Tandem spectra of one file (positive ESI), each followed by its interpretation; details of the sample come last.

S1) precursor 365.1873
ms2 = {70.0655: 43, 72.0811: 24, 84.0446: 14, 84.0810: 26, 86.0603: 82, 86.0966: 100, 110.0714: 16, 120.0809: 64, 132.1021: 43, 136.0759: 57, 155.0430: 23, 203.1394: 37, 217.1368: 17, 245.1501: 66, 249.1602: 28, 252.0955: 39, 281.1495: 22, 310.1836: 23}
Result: Fragments with one fitting formula: 86.0966 C5H12N+, 86.0603 C4H8NO+, 84.0810 C5H10N+, 84.0446 C4H6NO+, 72.0811 C4H10N+, 70.0655 C4H8N+. Retention 85 s.

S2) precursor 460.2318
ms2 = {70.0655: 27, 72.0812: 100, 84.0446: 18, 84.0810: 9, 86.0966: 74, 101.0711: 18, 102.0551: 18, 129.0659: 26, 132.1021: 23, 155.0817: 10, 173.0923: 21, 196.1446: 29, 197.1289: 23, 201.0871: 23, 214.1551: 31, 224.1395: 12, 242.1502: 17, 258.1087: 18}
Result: Fragments with one fitting formula: 129.0659 C5H9N2O2+, 102.0551 C4H8NO2+, 101.0711 C4H9N2O+, 86.0966 C5H12N+, 84.0810 C5H10N+, 84.0446 C4H6NO+, 72.0812 C4H10N+, 70.0655 C4H8N+. Retention 85 s.

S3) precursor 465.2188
ms2 = {70.0655: (49, "C4H8N+"), 72.0811: (34, "C4H10N+"), 84.0446: (24, "C4H6NO+"), 84.0810: (32, "C5H10N+"), 86.0966: (100, "C5H12N+"), 87.0555: (24, "C3H7N2O+"), 116.0707: (25, "C5H10NO2+"), 120.0809: 20, 127.0502: (18, "C5H7N2O2+"), 132.1021: (23, "C6H14NO2+"), 136.0759: (31, "C8H10NO+"), 172.0720: (22, "C6H10N3O3+"), 187.1443: (31, "C9H19N2O2+"), 189.1236: (27, "C8H17N2O3+"), 196.0721: (20, "C8H10N3O3+"), 223.1084: (19, "C11H15N2O3+"), 229.1541: (23, "C11H21N2O3+"), 268.1283: (19, "C12H18N3O4+")}
Result: Best ion formula, uncertain: C18H33N4O10+. Another ion of the same compound would help confirm this. Estimated probability 0.86. Retention 86 s.

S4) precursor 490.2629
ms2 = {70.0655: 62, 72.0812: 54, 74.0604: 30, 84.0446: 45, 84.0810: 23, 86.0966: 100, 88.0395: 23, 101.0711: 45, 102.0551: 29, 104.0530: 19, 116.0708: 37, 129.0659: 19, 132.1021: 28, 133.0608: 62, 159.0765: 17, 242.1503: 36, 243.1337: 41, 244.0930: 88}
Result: Fragments with one fitting formula: 159.0765 C6H11N2O3+, 129.0659 C5H9N2O2+, 116.0708 C5H10NO2+, 102.0551 C4H8NO2+, 101.0711 C4H9N2O+, 88.0395 C3H6NO2+, 86.0966 C5H12N+, 84.0810 C5H10N+, 84.0446 C4H6NO+, 74.0604 C3H8NO+, 72.0812 C4H10N+, 70.0655 C4H8N+. Retention 86 s.

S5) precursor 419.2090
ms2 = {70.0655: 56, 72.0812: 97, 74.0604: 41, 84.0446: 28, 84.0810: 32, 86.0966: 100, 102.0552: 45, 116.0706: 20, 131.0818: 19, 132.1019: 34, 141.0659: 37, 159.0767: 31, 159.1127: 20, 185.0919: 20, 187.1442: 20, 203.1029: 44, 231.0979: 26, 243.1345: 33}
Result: Fragments with one fitting formula: 141.0659 C6H9N2O2+, 116.0706 C5H10NO2+, 102.0552 C4H8NO2+, 86.0966 C5H12N+, 84.0810 C5H10N+, 84.0446 C4H6NO+, 74.0604 C3H8NO+, 72.0812 C4H10N+, 70.0655 C4H8N+. Retention 87 s.

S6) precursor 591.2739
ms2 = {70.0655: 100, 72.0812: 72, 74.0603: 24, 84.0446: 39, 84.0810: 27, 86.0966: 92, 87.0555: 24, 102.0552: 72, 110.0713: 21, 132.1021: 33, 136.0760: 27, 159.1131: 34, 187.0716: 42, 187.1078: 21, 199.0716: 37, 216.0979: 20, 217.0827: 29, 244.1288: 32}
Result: Fragments with one fitting formula: 102.0552 C4H8NO2+, 87.0555 C3H7N2O+, 86.0966 C5H12N+, 84.0810 C5H10N+, 84.0446 C4H6NO+, 74.0603 C3H8NO+, 72.0812 C4H10N+, 70.0655 C4H8N+. Retention 87 s.

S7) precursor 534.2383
ms2 = {70.0656: (100, "C4H8N+"), 72.0811: (56, "C4H10N+"), 74.0603: (42, "C3H8NO+"), 84.0446: (45, "C4H6NO+"), 84.0811: (41, "C5H10N+"), 86.0966: (100, "C5H12N+"), 101.0710: (31, "C4H9N2O+"), 102.0551: (43, "C4H8NO2+"), 110.0715: (31, "C5H8N3+"), 132.1019: (53, "C6H14NO2+"), 141.0659: (39, "C6H9N2O2+"), 159.0767: (62, "C6H11N2O3+"), 171.0762: (37, "C7H11N2O3+"), 187.0715: (60, "C7H11N2O4+"), 187.1078: (42, "C8H15N2O3+"), 189.0874: (63, "C7H13N2O4+"), 217.0824: (87, "C8H13N2O5+"), 243.1334: (34, "C11H19N2O4+")}
Result: Ion C21H36N5O11+, likely [M+H]+ of C21H35N5O11; structure open. Estimated probability 0.87. Retention 88 s.

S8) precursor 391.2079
ms2 = {57.0704: (11, "C4H9+"), 70.0655: (19, "C4H8N+"), 71.0859: (18, "C5H11+"), 72.0812: (11, "C4H10N+"), 86.0966: (36, "C5H12N+"), 116.0708: (34, "C5H10NO2+"), 149.0236: (100, "C8H5O3+"), 164.1072: (22, "C10H14NO+"), 167.0342: (11, "C8H7O4+"), 212.1284: (15, "C11H18NO3+"), 229.1550: (17, "C11H21N2O3+"), 230.1390: (67, "C11H20NO4+"), 307.1649: (83, "C16H23N2O4+ (CH8O4 lost)"), 308.1682: 18, 355.1870: (80, "C17H27N2O6+ (2 H2O lost)"), 356.1901: 17, 373.1979: (19, "C17H29N2O7+ (H2O lost)"), 391.2075: (10, "C17H31N2O8+ precursor")}
Result: Ion C17H31N2O8+, likely [M+H]+ of C17H30N2O8; structure open. Likely class: Carboxylic acids and derivatives. This scan alone may not settle the call. Estimated probability 0.90. Retention 88 s.
Possible structures for C17H30N2O8 [M+H]+ (probability): CC(C)CC(NCC(=O)C(O)C(O)C(O)CO)C(=O)N1CCCC1C(=O)O (in silico): 13%; other: 87%

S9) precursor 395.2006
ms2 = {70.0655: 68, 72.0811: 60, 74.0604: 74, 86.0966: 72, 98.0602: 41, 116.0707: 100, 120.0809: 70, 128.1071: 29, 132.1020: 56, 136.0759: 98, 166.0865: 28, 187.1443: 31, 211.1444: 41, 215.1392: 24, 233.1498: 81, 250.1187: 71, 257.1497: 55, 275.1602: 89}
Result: Best ion formula, uncertain: C19H28N3O6+. What was isolated is the M+1 isotope of that ion. Estimated probability 0.60. Retention 88 s.

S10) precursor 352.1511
ms2 = {70.0655: (20, "C4H8N+"), 72.0811: (13, "C4H10N+"), 84.0446: (14, "C4H6NO+"), 84.0810: (15, "C5H10N+"), 86.0966: (14, "C5H12N+"), 96.0445: (8, "C5H6NO+"), 102.0551: (25, "C4H8NO2+"), 120.0809: 100, 121.0843: 10, 124.0394: (16, "C6H6NO2+"), 141.0659: (87, "C6H9N2O2+"), 159.0767: (77, "C6H11N2O3+"), 166.0865: (96, "C9H12NO2+"), 167.0901: 10, 187.0715: (54, "C7H11N2O4+"), 195.0741: 27, 281.1126: (8, "C13H17N2O5+ (C3H5NO lost)"), 308.1577: 36}
Result: Tentatively Gly-Glu-Phe, NCC(=O)NC(CCC(=O)O)C(=O)NC(Cc1ccccc1)C(=O)O or a related isomer (C16H21N3O6, [M+H]+). Likely class: Carboxylic acids and derivatives. Estimated probability 0.66. Retention 88 s.
Possible structures for C16H21N3O6 [M+H]+ (probability): Gly-Glu-Phe, NCC(=O)NC(CCC(=O)O)C(=O)NC(Cc1ccccc1)C(=O)O: 66%; Glu-Gly-Phe, NC(CCC(=O)O)C(=O)NCC(=O)NC(Cc1ccccc1)C(=O)O: 4%; other: 30%

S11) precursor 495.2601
ms2 = {70.0655: (100, "C4H8N+"), 72.0811: (43, "C4H10N+"), 74.0603: (17, "C3H8NO+"), 84.0810: (24, "C5H10N+"), 86.0966: (29, "C5H12N+"), 110.0714: (98, "C5H8N3+"), 116.0706: (16, "C5H10NO2+"), 120.0808: 31, 136.0761: (19, "C8H10NO+"), 150.0917: (24, "C9H12NO+"), 199.1079: (35, "C9H15N2O3+"), 227.1031: 28, 235.1195: (64, "C11H15N4O2+"), 309.1806: (59, "C16H25N2O4+"), 346.1517: (30, "C16H20N5O4+"), 358.1979: (21, "C16H28N3O6+"), 477.2464: (44, "C22H33N6O6+ (H2O lost)"), 495.2592: (16, "C22H35N6O7+ precursor")}
Result: Ion C22H35N6O7+, likely [M+H]+ of C22H34N6O7; structure open. Estimated probability 0.86. Retention 89 s.
Possible structures for C22H34N6O7 [M+H]+ (probability): CCC(C)C(NC(=O)C(CCC(=O)O)NC(=O)C1CCCN1C(=O)C(N)Cc1cnc[nH]1)C(=O)O (in silico): 7%; CC(C)CC(NC(=O)C(CCC(=O)O)NC(=O)C1CCCN1C(=O)C(N)Cc1cnc[nH]1)C(=O)O (in silico): 6%; other: 87%

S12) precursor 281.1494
ms2 = {69.0339: (1, "C4H5O+"), 69.0703: 1, 70.0655: (4, "C4H8N+"), 72.0811: (3, "C4H10N+"), 84.0810: (4, "C5H10N+"), 86.0966: (5, "C5H12N+"), 87.0443: 1, 88.0395: 1, 96.0445: (2, "C5H6NO+"), 110.0714: 1, 116.0709: (1, "C5H10NO2+"), 120.0809: 3, 130.0867: 1, 136.0758: (3, "C8H10NO+"), 147.0918: (31, "C9H11N2+"), 148.0956: 3, 195.1135: 1, 281.1494: (100, "C14H21N2O4+ precursor")}
Result: Best ion formula, uncertain: C14H21N2O4+. Estimated probability 0.82. Retention 89 s.

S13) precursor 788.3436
ms2 = {70.0292: (9, "C3H4NO+"), 70.0655: (65, "C4H8N+"), 84.0445: (13, "C4H6NO+"), 87.0555: (37, "C3H7N2O+"), 88.0395: (15, "C3H6NO2+"), 102.0553: (14, "C4H8NO2+"), 184.0722: (28, "C7H10N3O3+"), 195.0406: 13, 212.0668: 44, 215.1394: (100, "C10H19N2O3+"), 216.1432: 10, 217.0822: 10, 226.0830: 9, 229.0936: 57, 316.1869: 11, 324.0824: 11, 328.1141: 10, 358.1367: 19}
Result: Ion C31H50N9O15+, likely [M+H]+ of C31H49N9O15; structure open. Estimated probability 0.74. Retention 89 s.

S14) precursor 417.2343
ms2 = {70.0655: (88, "C4H8N+"), 72.0811: (72, "C4H10N+"), 84.0446: (12, "C4H6NO+"), 84.0810: (30, "C5H10N+"), 86.0966: (100, "C5H12N+"), 102.0551: (13, "C4H8NO2+"), 110.0714: (10, "C5H8N3+"), 116.0708: (16, "C5H10NO2+"), 129.1024: (21, "C6H13N2O+"), 143.1180: (13, "C7H15N2O+"), 171.1129: (11, "C8H15N2O2+"), 173.0923: (14, "C7H13N2O3+"), 199.1806: (11, "C11H23N2O+"), 201.0870: (19, "C8H13N2O4+"), 217.1189: (40, "C9H17N2O4+"), 217.1533: 10, 229.1547: (17, "C11H21N2O3+"), 297.1422: (12, "C9H21N4O7+")}
Result: Ion C18H33N4O7+, likely [M+H]+ of C18H32N4O7; structure open. Estimated probability 0.89. Retention 89 s.

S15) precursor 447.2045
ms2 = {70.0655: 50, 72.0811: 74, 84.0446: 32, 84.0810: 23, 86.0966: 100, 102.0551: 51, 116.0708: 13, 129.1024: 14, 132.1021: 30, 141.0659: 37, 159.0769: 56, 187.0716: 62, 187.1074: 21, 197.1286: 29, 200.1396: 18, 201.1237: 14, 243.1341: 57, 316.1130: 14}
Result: Fragments with one fitting formula: 141.0659 C6H9N2O2+, 116.0708 C5H10NO2+, 102.0551 C4H8NO2+, 86.0966 C5H12N+, 84.0810 C5H10N+, 84.0446 C4H6NO+, 72.0811 C4H10N+, 70.0655 C4H8N+. Retention 90 s.

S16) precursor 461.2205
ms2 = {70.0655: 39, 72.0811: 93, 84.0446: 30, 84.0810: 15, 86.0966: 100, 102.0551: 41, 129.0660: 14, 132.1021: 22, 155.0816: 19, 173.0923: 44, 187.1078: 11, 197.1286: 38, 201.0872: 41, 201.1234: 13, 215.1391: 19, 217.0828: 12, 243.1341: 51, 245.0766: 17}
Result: Fragments with one fitting formula: 102.0551 C4H8NO2+, 86.0966 C5H12N+, 84.0810 C5H10N+, 84.0446 C4H6NO+, 72.0811 C4H10N+, 70.0655 C4H8N+. Retention 90 s.

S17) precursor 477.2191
ms2 = {60.0449: (20, "C2H6NO+"), 70.0655: (44, "C4H8N+"), 72.0812: (40, "C4H10N+"), 74.0604: (21, "C3H8NO+"), 84.0446: (32, "C4H6NO+"), 84.0810: (18, "C5H10N+"), 86.0966: (75, "C5H12N+"), 102.0551: (38, "C4H8NO2+"), 126.0550: (22, "C6H8NO2+"), 132.1020: (42, "C6H14NO2+"), 154.0500: (23, "C7H8NO3+"), 171.0767: (27, "C7H11N2O3+"), 189.0871: (76, "C7H13N2O4+"), 197.1286: (45, "C10H17N2O2+"), 217.0824: (84, "C8H13N2O5+"), 243.1341: (100, "C11H19N2O4+"), 261.1451: (17, "C11H21N2O5+"), 346.1247: (21, "C13H20N3O8+")}
Result: Best ion formula, uncertain: C19H33N4O10+. Estimated probability 0.65. Retention 90 s.

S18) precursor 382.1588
ms2 = {60.0449: (23, "C2H6NO+"), 70.0655: (16, "C4H8N+"), 74.0604: (20, "C3H8NO+"), 84.0810: (13, "C5H10N+"), 86.0967: (14, "C5H12N+"), 101.0711: (13, "C4H9N2O+"), 102.0551: (12, "C4H8NO2+"), 110.0714: (13, "C5H8N3+"), 120.0809: 49, 126.0551: (32, "C6H8NO2+"), 136.0759: (20, "C8H10NO+"), 144.0658: (13, "C6H10NO3+"), 154.0500: (30, "C7H8NO3+"), 166.0865: (48, "C9H12NO2+"), 171.0767: (45, "C7H11N2O3+"), 189.0872: (100, "C7H13N2O4+"), 217.0823: (76, "C8H13N2O5+"), 237.1236: (46, "C12H17N2O3+")}
Result: Tentatively Asp-Thr-Phe, CC(O)C(NC(=O)C(N)CC(=O)O)C(=O)NC(Cc1ccccc1)C(=O)O or a related isomer (C17H23N3O7, [M+H]+). Likely class: Polypeptides. Estimated probability 0.52. Retention 91 s.
Possible structures for C17H23N3O7 [M+H]+ (probability): Thr-Asp-Phe, CC(O)C(N)C(=O)NC(CC(=O)O)C(=O)NC(Cc1ccccc1)C(=O)O: 13%; Asp-Thr-Phe, CC(O)C(NC(=O)C(N)CC(=O)O)C(=O)NC(Cc1ccccc1)C(=O)O: 5%; other: 82%

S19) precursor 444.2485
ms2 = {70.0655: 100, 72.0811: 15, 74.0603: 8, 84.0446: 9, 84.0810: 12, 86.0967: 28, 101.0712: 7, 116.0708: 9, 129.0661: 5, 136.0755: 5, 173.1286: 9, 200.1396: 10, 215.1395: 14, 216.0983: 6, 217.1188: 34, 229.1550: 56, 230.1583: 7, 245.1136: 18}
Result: Candidate ion formulas, none certain: C24H34N3O5+, score 0.25. Fragments with one fitting formula: 116.0708 C5H10NO2+, 101.0712 C4H9N2O+, 86.0967 C5H12N+, 84.0810 C5H10N+, 84.0446 C4H6NO+, 74.0603 C3H8NO+, 72.0811 C4H10N+, 70.0655 C4H8N+. Retention 91 s.

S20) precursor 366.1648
ms2 = {70.0655: (35, "C4H8N+"), 72.0811: (30, "C4H10N+"), 84.0446: (19, "C4H6NO+"), 84.0810: (34, "C5H10N+"), 86.0966: (69, "C5H12N+"), 102.0550: (17, "C4H8NO2+"), 110.0714: (20, "C5H8N3+"), 116.0708: (14, "C5H10NO2+"), 120.0809: 100, 130.0865: (10, "C6H12NO2+"), 136.0759: (74, "C8H10NO+"), 201.0872: (13, "C8H13N2O4+"), 249.1236: (27, "C13H17N2O3+"), 249.1599: (34, "C14H21N2O2+"), 251.1371: 9, 268.1266: 10, 277.1183: (14, "C14H17N2O4+ (C3H7NO2 lost)"), 277.1547: (9, "C15H21N2O3+ (C2H3NO3 lost)")}
Result: Ion C17H24N3O6+, likely [M+H]+ of C17H23N3O6; structure open. Estimated probability 0.85. Retention 91 s.

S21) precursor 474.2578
ms2 = {70.0655: (52, "C4H8N+"), 72.0812: (46, "C4H10N+"), 84.0446: (14, "C4H6NO+"), 84.0810: (15, "C5H10N+"), 86.0966: (100, "C5H12N+"), 102.0551: (12, "C4H8NO2+"), 116.0707: (11, "C5H10NO2+"), 118.0865: (9, "C5H12NO2+"), 129.1025: (9, "C6H13N2O+"), 130.0498: (10, "C5H8NO3+"), 143.1180: (7, "C7H15N2O+"), 147.0766: (24, "C5H11N2O3+"), 183.1130: (16, "C9H15N2O2+"), 187.1078: (7, "C8H15N2O3+"), 200.1398: (10, "C9H18N3O2+"), 228.1347: (16, "C10H18N3O3+"), 229.1185: (19, "C10H17N2O4+"), 260.1607: (8, "C11H22N3O4+")}
Result: Best ion formula, uncertain: C20H36N5O8+. This scan alone may not settle the call. Estimated probability 0.72. Retention 91 s.

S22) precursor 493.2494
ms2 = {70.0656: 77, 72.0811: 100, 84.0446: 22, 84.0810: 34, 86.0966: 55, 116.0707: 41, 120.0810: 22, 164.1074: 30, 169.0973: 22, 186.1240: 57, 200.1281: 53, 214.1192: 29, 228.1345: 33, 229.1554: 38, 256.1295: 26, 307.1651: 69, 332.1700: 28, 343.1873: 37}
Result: Fragments with one fitting formula: 116.0707 C5H10NO2+, 86.0966 C5H12N+, 84.0810 C5H10N+, 84.0446 C4H6NO+, 72.0811 C4H10N+, 70.0656 C4H8N+. Retention 92 s.

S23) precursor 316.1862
ms2 = {60.0449: (9, "C2H6NO+"), 70.0656: (59, "C4H8N+"), 72.0812: (11, "C4H10N+"), 84.0811: (9, "C5H10N+"), 86.0967: (58, "C5H12N+"), 87.0555: (6, "C3H7N2O+"), 105.0336: (5, "C7H5O+"), 110.0714: (5, "C5H8N3+"), 116.0708: (100, "C5H10NO2+"), 117.0742: 5, 149.0600: (29, "C9H9O2+"), 157.0975: (14, "C7H13N2O2+"), 173.1288: (53, "C8H17N2O2+"), 185.0923: (10, "C8H13N2O3+"), 199.1808: (11, "C11H23N2O+"), 201.1236: (10, "C9H17N2O3+"), 229.1549: (12, "C11H21N2O3+ (C3H5NO2 lost)"), 299.1025: 9}
Result: Tentatively Ser-Leu-Pro, CC(C)CC(NC(=O)C(N)CO)C(=O)N1CCCC1C(=O)O or a related isomer (C14H25N3O5, [M+H]+). Likely class: Carboxylic acids and derivatives. Estimated probability 0.52. Retention 92 s.
Possible structures for C14H25N3O5 [M+H]+ (probability): Ser-Ile-Pro, CCC(C)C(NC(=O)C(N)CO)C(=O)N1CCCC1C(=O)O: 17%; Ser-Leu-Pro, CC(C)CC(NC(=O)C(N)CO)C(=O)N1CCCC1C(=O)O: 5%; Ile-Ser-Pro, CCC(C)C(N)C(=O)NC(CO)C(=O)N1CCCC1C(=O)O: 5%; other: 73%

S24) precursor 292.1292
ms2 = {60.0449: (21, "C2H6NO+"), 70.0291: 4, 70.0656: (9, "C4H8N+"), 72.0812: (5, "C4H10N+"), 84.0810: (5, "C5H10N+"), 86.0966: (8, "C5H12N+"), 115.0504: (12, "C4H7N2O2+"), 130.0653: (7, "C9H8N+"), 132.0809: (10, "C9H10N+"), 146.0602: (11, "C9H8NO+"), 159.0919: (6, "C10H11N2+"), 187.0867: (4, "C11H11N2O+"), 188.0708: (100, "C11H10NO2+"), 189.0742: 12, 205.0975: (49, "C11H13N2O2+ (C3H5NO2 lost)"), 206.1008: 7, 246.1238: (11, "C13H16N3O2+ (CH2O2 lost)"), 292.1288: (17, "C14H18N3O4+ precursor")}
Result: [M+H]+ of C14H17N3O4; probably NC(CO)C(=O)NC(Cc1c[nH]c2ccccc12)C(=O)O or a near isomer. Likely class: Carboxylic acids and derivatives. Estimated probability 0.73. Retention 92 s.
Possible structures for C14H17N3O4 [M+H]+ (probability): NC(CO)C(=O)NC(Cc1c[nH]c2ccccc12)C(=O)O: 73%; other: 27%

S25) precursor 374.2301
ms2 = {69.0703: 2, 70.0656: (13, "C4H8N+"), 72.0812: (9, "C4H10N+"), 84.0447: 4, 84.0810: (11, "C5H10N+"), 86.0966: (100, "C5H12N+"), 87.1000: 5, 102.0551: 3, 116.0708: (5, "C5H10NO2+"), 129.1024: (12, "C6H13N2O+"), 148.0607: (9, "C5H10NO4+"), 173.1288: (7, "C8H17N2O2+"), 199.1807: (37, "C11H23N2O+"), 200.1841: 4, 201.1235: (5, "C9H17N2O3+"), 227.1759: (14, "C12H23N2O2+"), 229.1548: 3, 261.1447: (8, "C11H21N2O5+")}
Result: Tentatively Ile-Ile-Glu, CCC(C)C(N)C(=O)NC(C(=O)NC(CCC(=O)O)C(=O)O)C(C)CC or a related isomer (C17H31N3O6, [M+H]+). Estimated probability 0.51. Retention 93 s.
Possible structures for C17H31N3O6 [M+H]+ (probability): Ile-Ile-Glu, CCC(C)C(N)C(=O)NC(C(=O)NC(CCC(=O)O)C(=O)O)C(C)CC: 16%; Leu-Leu-Glu, CC(C)CC(N)C(=O)NC(CC(C)C)C(=O)NC(CCC(=O)O)C(=O)O: 10%; Ile-Leu-Glu, CCC(C)C(N)C(=O)NC(CC(C)C)C(=O)NC(CCC(=O)O)C(=O)O: 7%; Leu-Ile-Glu, CCC(C)C(NC(=O)C(N)CC(C)C)C(=O)NC(CCC(=O)O)C(=O)O: 5%; other: 62%

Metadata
Sample origin: Mus musculus
Acquired on: Q Exactive
Preparation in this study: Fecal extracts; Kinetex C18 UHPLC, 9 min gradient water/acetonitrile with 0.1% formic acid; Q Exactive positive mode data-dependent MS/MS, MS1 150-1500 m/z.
Method: C18 UHPLC, Q Exactive, positive mode
Material: feces
Strain: C57BL/6N
Project: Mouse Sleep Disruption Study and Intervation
Tags: Sleep Disruption
Repository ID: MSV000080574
